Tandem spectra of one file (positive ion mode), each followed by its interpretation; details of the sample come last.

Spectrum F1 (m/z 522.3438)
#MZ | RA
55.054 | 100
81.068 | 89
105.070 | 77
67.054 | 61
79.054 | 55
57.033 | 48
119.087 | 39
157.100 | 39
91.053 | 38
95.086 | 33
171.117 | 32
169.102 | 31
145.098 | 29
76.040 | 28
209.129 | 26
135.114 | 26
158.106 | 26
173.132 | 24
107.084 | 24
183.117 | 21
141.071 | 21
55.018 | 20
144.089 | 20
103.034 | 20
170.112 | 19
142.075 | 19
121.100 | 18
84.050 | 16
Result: Best ion formula, uncertain: C29H48NO7+. Elutes at 97 s.
Peak formulas, by exact mass: 55.018 C3H3O+; 55.054 C4H7+; 57.033 C3H5O+; 67.054 C5H7+; 79.054 C6H7+; 81.068 C6H9+; 91.053 C7H7+; 95.086 C7H11+; 105.070 C8H9+; 107.084 C8H11+; 119.087 C9H11+; 121.100 C9H13+; 141.071 C11H9+; 157.100 C12H13+; 169.102 C13H13+; 171.117 C13H15+; 173.132 C13H17+; 183.117 C14H15+

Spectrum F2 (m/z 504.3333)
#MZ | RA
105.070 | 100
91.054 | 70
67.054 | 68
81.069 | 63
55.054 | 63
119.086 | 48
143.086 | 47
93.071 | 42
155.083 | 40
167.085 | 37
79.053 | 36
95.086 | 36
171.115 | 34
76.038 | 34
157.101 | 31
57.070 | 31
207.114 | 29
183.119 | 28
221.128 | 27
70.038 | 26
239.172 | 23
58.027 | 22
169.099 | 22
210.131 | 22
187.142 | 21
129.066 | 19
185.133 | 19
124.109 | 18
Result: Best ion formula, uncertain: C29H46NO6+. A better scan would help confirm this. Elutes at 97 s.
Peak formulas, by exact mass: 55.054 C4H7+; 57.070 C4H9+; 58.027 C2H4NO+; 67.054 C5H7+; 76.038 C2H6NO2+; 79.053 C6H7+; 81.069 C6H9+; 91.054 C7H7+; 93.071 C7H9+; 95.086 C7H11+; 105.070 C8H9+; 119.086 C9H11+; 143.086 C11H11+; 157.101 C12H13+; 167.085 C13H11+; 171.115 C13H15+; 185.133 C14H17+

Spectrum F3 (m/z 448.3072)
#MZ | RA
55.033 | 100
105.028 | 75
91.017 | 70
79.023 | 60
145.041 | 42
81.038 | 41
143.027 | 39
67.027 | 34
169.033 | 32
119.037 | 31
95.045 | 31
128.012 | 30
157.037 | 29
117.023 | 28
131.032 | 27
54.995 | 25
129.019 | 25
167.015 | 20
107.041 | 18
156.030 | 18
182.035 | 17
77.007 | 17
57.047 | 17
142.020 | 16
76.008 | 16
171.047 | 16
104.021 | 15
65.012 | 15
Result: Best ion formula, uncertain: C26H42NO5+. A better scan would help confirm this. Much of the strong signal is not assigned to this ion. Elutes at 99 s.

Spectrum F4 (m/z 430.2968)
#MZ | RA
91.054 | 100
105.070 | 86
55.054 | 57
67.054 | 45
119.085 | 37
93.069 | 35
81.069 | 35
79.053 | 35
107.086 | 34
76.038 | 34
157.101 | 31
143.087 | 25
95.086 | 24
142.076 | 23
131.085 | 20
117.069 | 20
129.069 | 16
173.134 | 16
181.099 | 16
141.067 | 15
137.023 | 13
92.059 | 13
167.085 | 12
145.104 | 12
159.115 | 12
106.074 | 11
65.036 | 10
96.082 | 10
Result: Best ion formula, uncertain: C26H40NO4+. Elutes at 99 s.
Peak formulas, by exact mass: 55.054 C4H7+; 67.054 C5H7+; 76.038 C2H6NO2+; 79.053 C6H7+; 81.069 C6H9+; 91.054 C7H7+; 93.069 C7H9+; 95.086 C7H11+; 105.070 C8H9+; 107.086 C8H11+; 117.069 C9H9+; 119.085 C9H11+; 129.069 C10H9+; 131.085 C10H11+; 137.023 C7H5O3+; 143.087 C11H11+; 157.101 C12H13+; 167.085 C13H11+; 181.099 C14H13+

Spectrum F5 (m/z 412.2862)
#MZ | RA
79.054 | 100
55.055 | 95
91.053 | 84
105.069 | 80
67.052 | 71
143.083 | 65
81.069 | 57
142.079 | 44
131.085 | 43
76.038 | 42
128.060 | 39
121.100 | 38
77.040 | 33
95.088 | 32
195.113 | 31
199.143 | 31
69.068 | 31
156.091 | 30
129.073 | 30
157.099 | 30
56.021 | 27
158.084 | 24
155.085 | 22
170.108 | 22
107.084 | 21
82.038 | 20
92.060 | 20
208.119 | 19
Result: Small ions: 79.054 C6H7+, 76.038 C2H6NO2+, 69.068 C5H9+, 55.055 C4H7+. No confident formula. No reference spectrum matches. Elutes at 100 s.

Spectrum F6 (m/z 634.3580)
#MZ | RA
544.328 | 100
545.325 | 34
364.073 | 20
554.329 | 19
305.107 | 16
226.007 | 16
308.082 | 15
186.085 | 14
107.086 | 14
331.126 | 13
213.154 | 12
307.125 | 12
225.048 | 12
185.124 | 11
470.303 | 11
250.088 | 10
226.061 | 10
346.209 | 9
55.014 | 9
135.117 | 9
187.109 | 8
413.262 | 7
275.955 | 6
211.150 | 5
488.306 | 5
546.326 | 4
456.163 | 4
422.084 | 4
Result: Small ions: 135.117 C10H15+, 107.086 C8H11+. No confident formula. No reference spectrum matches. Elutes at 101 s.

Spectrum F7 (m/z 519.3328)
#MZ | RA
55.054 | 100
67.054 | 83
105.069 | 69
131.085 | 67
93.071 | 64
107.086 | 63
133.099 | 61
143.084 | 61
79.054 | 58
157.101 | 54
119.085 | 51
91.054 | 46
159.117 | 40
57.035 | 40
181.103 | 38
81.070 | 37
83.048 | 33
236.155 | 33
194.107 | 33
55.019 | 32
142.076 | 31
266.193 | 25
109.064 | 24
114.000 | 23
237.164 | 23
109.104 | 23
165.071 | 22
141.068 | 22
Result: Small ions: 157.101 C12H13+, 107.086 C8H11+, 93.071 C7H9+, 67.054 C5H7+, 55.054 C4H7+, 55.019 C3H3O+. No confident formula. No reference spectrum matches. Elutes at 101 s.

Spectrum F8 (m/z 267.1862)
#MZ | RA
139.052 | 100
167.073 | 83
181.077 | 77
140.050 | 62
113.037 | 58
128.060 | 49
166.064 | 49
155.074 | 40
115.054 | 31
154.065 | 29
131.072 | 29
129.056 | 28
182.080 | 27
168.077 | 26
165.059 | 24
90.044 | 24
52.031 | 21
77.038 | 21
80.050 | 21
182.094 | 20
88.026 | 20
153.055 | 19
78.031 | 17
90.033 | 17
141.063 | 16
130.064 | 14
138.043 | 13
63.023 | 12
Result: Likely calcium adduct ion: CaC14H29NO+. Elutes at 102 s.

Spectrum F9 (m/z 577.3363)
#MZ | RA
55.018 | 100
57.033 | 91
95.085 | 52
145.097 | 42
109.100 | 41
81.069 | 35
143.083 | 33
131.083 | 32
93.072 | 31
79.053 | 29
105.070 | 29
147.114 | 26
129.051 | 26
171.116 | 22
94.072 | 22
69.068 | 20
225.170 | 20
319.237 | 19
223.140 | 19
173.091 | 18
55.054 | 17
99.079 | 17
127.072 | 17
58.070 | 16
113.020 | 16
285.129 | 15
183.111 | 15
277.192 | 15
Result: Best ion formula, uncertain: C32H49O9+. Elutes at 108 s.
Peak formulas, by exact mass: 55.018 C3H3O+; 55.054 C4H7+; 57.033 C3H5O+; 79.053 C6H7+; 81.069 C6H9+; 95.085 C7H11+; 99.079 C6H11O+; 105.070 C8H9+; 109.100 C8H13+; 171.116 C13H15+; 277.192 C21H25+; 285.129 C14H21O6+

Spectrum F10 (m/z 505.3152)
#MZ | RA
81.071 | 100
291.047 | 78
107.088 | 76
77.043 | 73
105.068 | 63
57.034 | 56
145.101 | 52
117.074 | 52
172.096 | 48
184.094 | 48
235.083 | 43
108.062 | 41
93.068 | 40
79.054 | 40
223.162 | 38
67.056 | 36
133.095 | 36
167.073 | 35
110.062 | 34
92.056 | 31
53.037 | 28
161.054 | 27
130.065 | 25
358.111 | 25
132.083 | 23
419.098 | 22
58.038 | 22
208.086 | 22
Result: Best ion formula, uncertain: C29H45O7+. Much of the strong signal is not assigned to this ion. Elutes at 108 s.

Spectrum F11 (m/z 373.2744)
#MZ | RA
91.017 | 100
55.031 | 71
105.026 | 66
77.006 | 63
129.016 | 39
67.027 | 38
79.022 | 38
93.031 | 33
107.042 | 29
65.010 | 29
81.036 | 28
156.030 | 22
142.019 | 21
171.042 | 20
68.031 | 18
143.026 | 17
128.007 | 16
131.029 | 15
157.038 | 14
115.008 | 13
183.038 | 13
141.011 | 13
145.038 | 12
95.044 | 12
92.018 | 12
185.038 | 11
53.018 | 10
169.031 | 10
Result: The ion is C24H37O3+. A better scan would help confirm this. Much of the strong signal is not assigned to this ion. Elutes at 113 s.

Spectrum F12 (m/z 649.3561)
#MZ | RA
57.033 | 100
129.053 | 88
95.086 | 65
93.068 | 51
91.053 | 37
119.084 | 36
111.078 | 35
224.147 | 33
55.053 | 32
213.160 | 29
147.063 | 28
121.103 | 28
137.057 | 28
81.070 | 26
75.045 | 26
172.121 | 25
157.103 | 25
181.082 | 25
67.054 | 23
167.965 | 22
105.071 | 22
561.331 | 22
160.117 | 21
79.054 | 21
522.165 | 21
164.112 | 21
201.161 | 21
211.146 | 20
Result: Small ions: 95.086 C7H11+, 81.070 C6H9+, 79.054 C6H7+, 75.045 C3H7O2+, 57.033 C3H5O+, 55.053 C4H7+. No confident formula. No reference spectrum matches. Elutes at 115 s.

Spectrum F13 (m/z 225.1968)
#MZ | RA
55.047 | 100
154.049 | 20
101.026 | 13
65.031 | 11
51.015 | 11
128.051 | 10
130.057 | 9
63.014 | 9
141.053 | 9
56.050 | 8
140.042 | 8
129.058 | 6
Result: The ion is C13H25N2O+. A better scan would help confirm this. Much of the strong signal is not assigned to this ion. Elutes at 118 s.

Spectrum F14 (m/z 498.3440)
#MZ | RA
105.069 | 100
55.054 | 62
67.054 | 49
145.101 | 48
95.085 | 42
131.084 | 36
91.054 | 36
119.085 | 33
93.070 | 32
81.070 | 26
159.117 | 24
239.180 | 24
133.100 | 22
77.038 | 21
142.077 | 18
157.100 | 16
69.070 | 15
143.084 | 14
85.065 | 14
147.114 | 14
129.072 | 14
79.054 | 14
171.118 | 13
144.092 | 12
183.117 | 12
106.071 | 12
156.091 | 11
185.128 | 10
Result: Best ion formula, uncertain: C27H48NO7+. Elutes at 119 s.
Peak formulas, by exact mass: 55.054 C4H7+; 67.054 C5H7+; 69.070 C5H9+; 77.038 C6H5+; 79.054 C6H7+; 81.070 C6H9+; 85.065 C5H9O+; 91.054 C7H7+; 93.070 C7H9+; 95.085 C7H11+; 105.069 C8H9+; 119.085 C9H11+; 131.084 C10H11+; 133.100 C10H13+; 143.084 C11H11+; 145.101 C11H13+; 157.100 C12H13+; 159.117 C12H15+; 171.118 C13H15+; 183.117 C14H15+; 239.180 C18H23+

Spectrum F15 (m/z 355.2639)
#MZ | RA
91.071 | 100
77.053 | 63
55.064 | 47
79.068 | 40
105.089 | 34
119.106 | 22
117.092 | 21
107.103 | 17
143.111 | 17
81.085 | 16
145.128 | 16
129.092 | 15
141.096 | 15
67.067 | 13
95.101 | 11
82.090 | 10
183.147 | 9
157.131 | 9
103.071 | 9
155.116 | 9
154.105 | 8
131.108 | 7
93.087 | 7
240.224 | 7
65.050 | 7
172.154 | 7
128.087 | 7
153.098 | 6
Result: Small ions: 172.154 C7H18N5+, 129.092 C7H13O2+, 119.106 C6H15O2+, 117.092 C6H13O2+. No confident formula. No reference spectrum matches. Elutes at 119 s.

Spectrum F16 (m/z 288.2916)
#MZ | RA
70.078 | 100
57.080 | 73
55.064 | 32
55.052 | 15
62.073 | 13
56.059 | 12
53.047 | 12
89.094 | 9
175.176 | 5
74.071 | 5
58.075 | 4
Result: Best ion formula, uncertain: C17H38NO2+. A better scan would help confirm this. Much of the strong signal is not assigned to this ion. Elutes at 122 s.

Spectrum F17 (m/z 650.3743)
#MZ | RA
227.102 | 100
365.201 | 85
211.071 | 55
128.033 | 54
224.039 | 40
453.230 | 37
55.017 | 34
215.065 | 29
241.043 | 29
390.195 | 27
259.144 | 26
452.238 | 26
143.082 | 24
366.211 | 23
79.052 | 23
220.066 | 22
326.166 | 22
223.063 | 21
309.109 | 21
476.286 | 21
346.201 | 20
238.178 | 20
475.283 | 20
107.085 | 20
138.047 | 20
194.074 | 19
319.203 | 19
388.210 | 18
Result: Small ions: 55.017 C3H3O+. No confident formula. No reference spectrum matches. Elutes at 126 s.

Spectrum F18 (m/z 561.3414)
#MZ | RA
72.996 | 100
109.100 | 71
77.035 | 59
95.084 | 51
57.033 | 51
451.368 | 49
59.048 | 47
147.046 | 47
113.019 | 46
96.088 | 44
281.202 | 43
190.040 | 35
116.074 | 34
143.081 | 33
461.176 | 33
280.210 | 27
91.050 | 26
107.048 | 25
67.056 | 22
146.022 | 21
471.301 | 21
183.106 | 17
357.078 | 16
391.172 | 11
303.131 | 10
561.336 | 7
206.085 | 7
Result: Small ions: 59.048 C3H7O+, 57.033 C3H5O+. No confident formula. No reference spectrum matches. Elutes at 128 s.

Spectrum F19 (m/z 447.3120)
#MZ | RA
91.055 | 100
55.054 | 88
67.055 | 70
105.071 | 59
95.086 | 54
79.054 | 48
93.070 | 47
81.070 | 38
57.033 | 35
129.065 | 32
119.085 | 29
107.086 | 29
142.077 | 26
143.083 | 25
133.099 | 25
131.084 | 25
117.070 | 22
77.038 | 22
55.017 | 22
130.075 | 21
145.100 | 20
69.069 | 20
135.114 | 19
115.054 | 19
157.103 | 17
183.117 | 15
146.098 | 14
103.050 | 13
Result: Ion C27H43O5+, likely [M+H]+ of C27H42O5; structure open. Likely class: Steroids and steroid derivatives. Elutes at 128 s.
Peak formulas, by exact mass: 55.017 C3H3O+; 55.054 C4H7+; 57.033 C3H5O+; 67.055 C5H7+; 69.069 C5H9+; 77.038 C6H5+; 79.054 C6H7+; 81.070 C6H9+; 91.055 C7H7+; 93.070 C7H9+; 95.086 C7H11+; 105.071 C8H9+; 107.086 C8H11+; 115.054 C9H7+; 117.070 C9H9+; 119.085 C9H11+; 131.084 C10H11+; 133.099 C10H13+; 145.100 C11H13+; 183.117 C14H15+

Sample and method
Source: Antarctic bacteria
Acquired on: Agilent QTOF
Medium: CGA
Data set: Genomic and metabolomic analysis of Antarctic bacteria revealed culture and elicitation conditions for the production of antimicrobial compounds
Keywords: Metabolome, Antarctic, Bacteria
